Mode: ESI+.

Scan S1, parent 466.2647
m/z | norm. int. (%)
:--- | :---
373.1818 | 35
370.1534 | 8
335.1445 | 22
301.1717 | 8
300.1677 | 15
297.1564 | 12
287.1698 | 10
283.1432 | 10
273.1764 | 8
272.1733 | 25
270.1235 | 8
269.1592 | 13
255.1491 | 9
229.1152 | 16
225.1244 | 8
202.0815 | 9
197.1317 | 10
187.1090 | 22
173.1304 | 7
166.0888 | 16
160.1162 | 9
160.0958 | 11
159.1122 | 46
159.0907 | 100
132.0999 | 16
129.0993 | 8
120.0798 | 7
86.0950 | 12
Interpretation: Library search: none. No formula scored well. Small ions: 159.1122 C7H15N2O2+, 159.0907 C10H11N2+. Retention time: 4.5 min.

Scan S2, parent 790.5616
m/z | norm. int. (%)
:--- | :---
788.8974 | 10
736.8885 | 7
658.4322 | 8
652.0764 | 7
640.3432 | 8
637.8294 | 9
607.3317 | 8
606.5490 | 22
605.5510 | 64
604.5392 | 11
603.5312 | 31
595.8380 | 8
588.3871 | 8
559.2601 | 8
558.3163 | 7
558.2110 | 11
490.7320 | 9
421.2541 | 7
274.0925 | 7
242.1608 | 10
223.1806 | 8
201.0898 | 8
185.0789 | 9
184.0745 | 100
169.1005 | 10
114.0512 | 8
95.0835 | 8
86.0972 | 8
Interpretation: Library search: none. No formula scored well. Small ions: 169.1005 C13H13+. Retention time: 5.7 min.

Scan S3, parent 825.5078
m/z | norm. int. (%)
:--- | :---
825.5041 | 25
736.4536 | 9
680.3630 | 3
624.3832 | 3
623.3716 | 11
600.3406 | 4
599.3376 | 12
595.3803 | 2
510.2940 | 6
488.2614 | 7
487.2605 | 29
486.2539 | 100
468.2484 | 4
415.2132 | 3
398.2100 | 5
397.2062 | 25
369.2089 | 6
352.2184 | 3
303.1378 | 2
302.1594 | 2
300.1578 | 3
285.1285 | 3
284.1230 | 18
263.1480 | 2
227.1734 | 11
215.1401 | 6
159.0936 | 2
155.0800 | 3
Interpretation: Fragment formulas: 486.2539 C21H36N5O8+, 284.1230 C12H18N3O5+. Ion formula probably C39H69N8O11+. Retention time: 4.2 min.

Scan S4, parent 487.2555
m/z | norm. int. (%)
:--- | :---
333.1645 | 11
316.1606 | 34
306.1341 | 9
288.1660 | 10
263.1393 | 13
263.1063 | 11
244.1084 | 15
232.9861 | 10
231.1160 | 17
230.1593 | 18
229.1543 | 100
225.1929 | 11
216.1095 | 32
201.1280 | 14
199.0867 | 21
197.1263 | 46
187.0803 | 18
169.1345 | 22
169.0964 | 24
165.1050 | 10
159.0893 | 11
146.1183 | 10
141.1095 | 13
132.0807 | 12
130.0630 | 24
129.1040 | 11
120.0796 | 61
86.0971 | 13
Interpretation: Ion formula probably C25H35N4O6+. This scan alone may not settle the call. Retention time: 4.4 min.

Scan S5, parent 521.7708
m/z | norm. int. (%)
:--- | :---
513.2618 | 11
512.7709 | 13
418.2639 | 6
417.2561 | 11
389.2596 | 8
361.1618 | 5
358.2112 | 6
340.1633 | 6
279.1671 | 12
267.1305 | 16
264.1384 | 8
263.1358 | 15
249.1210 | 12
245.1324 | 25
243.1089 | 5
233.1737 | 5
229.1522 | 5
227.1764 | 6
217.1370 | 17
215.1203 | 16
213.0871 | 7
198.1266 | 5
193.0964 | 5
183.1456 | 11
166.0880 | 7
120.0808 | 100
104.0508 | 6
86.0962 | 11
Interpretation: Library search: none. No formula scored well. Small ions: 120.0808 C8H10N+, 86.0962 C5H12N+. Retention time: 4.5 min.

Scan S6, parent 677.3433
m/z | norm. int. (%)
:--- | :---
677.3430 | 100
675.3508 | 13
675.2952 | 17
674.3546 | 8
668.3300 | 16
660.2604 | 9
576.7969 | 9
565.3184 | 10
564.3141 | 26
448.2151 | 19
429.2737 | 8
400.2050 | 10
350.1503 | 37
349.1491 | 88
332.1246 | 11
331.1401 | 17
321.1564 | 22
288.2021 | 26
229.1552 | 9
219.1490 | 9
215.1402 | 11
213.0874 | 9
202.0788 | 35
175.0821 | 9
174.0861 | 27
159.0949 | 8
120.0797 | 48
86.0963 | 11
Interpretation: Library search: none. No formula scored well. Small ions: 86.0963 C5H12N+. Retention time: 4.6 min.

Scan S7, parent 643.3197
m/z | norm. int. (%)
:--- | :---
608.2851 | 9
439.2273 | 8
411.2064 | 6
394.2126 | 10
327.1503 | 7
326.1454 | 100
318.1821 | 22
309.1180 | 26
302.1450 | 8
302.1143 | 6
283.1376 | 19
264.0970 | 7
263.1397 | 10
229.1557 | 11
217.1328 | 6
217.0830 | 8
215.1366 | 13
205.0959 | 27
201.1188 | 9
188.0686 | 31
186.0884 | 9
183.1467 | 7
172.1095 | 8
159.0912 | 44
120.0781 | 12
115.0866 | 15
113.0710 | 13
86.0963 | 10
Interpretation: Fragment formulas: 326.1454 C13H20N5O5+, 309.1180 C13H17N4O5+, 283.1376 C11H23O8+, 205.0959 C11H13N2O2+, 159.0912 C10H11N2+, 115.0866 C5H11N2O+. Ion formula probably C30H43N8O8+. Retention time: 4.1 min.

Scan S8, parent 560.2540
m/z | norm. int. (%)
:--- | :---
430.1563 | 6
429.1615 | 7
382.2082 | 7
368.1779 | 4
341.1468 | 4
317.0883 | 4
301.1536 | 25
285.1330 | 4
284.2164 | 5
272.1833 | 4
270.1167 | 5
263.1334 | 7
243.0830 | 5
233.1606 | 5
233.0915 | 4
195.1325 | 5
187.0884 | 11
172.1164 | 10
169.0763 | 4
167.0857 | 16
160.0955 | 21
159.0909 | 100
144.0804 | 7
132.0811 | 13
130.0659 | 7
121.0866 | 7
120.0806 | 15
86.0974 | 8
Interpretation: C27H38N5O6S+; most likely C27H37N5O6S as [M+H]+. No structure assigned. This scan alone may not settle the call. Retention time: 4.6 min.

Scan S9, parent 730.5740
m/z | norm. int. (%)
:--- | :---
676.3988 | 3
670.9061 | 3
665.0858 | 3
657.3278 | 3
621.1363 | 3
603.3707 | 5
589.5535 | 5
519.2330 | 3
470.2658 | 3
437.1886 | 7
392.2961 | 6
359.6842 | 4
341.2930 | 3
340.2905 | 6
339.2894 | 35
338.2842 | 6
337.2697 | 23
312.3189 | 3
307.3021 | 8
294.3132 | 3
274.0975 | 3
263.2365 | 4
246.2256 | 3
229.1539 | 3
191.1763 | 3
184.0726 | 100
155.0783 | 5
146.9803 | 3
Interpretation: Ion formula C41H81NO7P+; adduct and structure open. This scan alone may not settle the call. Retention time: 6.0 min.

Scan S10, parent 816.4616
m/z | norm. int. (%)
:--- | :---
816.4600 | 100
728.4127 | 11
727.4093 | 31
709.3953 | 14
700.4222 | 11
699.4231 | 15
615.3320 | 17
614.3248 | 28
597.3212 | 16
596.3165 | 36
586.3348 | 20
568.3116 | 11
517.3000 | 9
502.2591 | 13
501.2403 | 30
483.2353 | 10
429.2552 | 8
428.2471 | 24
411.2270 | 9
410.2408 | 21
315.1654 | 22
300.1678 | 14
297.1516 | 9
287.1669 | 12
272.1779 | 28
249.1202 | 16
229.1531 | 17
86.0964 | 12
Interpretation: Ion formula probably C39H62N9O10+. Retention time: 4.2 min.

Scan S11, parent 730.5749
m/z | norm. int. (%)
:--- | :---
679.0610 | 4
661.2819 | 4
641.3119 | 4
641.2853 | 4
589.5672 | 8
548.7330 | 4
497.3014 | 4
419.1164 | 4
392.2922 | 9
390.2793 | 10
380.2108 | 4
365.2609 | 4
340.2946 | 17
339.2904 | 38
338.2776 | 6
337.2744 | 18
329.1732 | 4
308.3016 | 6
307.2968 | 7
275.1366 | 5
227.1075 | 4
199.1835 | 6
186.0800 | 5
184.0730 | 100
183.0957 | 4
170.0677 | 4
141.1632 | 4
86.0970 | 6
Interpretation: Ion formula probably C41H81NO7P+. This scan alone may not settle the call. Retention time: 5.9 min.

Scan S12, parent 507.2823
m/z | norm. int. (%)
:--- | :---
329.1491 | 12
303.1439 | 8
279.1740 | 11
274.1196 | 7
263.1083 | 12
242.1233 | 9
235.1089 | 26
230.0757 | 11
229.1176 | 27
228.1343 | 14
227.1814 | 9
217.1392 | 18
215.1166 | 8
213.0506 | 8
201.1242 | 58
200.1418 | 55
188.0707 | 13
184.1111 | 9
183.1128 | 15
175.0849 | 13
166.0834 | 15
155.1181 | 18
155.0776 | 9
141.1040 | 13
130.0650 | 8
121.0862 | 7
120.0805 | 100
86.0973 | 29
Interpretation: C25H39N4O7+; most likely C25H38N4O7 as [M+H]+. No structure assigned. This scan alone may not settle the call. Retention time: 4.2 min.

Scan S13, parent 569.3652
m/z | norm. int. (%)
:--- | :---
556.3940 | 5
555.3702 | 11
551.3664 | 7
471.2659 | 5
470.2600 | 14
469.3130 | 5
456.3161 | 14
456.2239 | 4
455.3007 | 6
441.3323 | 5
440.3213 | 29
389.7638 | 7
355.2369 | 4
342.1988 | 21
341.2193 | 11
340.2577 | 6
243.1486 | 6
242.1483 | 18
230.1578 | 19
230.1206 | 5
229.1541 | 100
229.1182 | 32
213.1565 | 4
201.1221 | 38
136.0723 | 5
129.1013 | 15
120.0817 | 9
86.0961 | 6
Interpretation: Ion formula probably C27H49N6O7+. This scan alone may not settle the call. Retention time: 4.7 min.

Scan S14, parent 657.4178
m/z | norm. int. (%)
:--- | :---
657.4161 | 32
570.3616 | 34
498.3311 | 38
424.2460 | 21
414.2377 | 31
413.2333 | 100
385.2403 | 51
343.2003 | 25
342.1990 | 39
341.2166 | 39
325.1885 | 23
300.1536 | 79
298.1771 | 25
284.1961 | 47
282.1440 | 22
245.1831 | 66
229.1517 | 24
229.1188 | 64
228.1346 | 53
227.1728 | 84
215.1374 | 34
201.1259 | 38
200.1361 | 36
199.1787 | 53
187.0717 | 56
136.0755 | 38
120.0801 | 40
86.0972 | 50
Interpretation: Peaks explained: 413.2333 C14H33N6O8+, 229.1188 C11H13N6+. C31H57N6O9+; most likely C31H56N6O9 as [M+H]+. No structure assigned. Retention time: 4.4 min.

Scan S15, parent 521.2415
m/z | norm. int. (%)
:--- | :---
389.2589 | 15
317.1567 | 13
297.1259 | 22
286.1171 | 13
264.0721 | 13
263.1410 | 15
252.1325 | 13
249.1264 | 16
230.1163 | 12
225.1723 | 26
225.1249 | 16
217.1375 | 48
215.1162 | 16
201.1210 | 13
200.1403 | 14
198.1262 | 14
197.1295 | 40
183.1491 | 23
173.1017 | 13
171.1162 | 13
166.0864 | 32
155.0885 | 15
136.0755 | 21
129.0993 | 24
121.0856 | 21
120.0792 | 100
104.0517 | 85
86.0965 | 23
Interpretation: Ion formula probably C25H37N4O6S+. Retention time: 4.5 min.

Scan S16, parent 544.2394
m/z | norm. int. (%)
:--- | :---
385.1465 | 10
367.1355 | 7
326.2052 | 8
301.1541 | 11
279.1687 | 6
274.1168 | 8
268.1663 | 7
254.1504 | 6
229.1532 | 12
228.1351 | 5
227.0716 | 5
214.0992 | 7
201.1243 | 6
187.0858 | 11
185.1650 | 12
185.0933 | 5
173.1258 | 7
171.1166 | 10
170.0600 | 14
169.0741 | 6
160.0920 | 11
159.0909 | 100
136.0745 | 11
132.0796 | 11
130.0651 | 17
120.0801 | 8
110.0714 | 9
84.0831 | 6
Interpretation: C26H34N5O8+; most likely C26H33N5O8 as [M+H]+. No structure assigned. This scan alone may not settle the call. Retention time: 4.3 min.

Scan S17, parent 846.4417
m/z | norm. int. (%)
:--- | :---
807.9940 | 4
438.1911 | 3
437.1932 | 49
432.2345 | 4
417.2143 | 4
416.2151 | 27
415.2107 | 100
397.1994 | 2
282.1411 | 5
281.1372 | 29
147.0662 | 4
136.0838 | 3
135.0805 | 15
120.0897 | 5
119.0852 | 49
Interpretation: C48H64NO12+; most likely C24H30O6 as [2M+NH4]+. No structure assigned. This ion alone may not settle the call. Retention time: 6.1 min.

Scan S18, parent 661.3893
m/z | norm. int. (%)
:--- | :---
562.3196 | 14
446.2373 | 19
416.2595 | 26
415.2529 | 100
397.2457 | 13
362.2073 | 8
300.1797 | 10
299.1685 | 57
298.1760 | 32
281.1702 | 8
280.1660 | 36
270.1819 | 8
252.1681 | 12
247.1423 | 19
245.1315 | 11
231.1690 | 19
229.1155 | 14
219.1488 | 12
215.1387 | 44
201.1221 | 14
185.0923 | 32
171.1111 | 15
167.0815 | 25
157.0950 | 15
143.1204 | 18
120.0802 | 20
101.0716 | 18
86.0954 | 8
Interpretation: C33H53N6O8+; most likely C33H52N6O8 as [M+H]+. No structure assigned. This scan alone may not settle the call. Retention time: 4.1 min.

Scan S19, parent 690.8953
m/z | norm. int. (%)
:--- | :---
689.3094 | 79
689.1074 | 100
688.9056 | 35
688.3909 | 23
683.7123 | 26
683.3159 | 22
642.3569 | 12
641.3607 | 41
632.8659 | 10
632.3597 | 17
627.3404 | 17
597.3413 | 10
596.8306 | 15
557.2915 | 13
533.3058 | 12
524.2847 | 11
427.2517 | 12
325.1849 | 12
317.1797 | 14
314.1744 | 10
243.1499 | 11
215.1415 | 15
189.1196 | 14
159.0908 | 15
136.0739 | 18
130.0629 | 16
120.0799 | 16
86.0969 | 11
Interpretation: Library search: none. No formula scored well. Small ions: 159.0908 C10H11N2+, 120.0799 C8H10N+, 86.0969 C5H12N+. Retention time: 4.1 min.

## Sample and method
Species: Homo sapiens
Mass spectrometer: maXis
Preparation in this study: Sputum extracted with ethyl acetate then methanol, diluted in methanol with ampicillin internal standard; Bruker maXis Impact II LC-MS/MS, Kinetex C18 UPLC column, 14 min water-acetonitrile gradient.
Sample: method: Bruker maXis Impact II, C18 reversed-phase LC-MS/MS; material: sputum; extract: ethyl acetate and methanol; clinical group: cystic fibrosis
Project: Longitudinal CF Sputum Samples
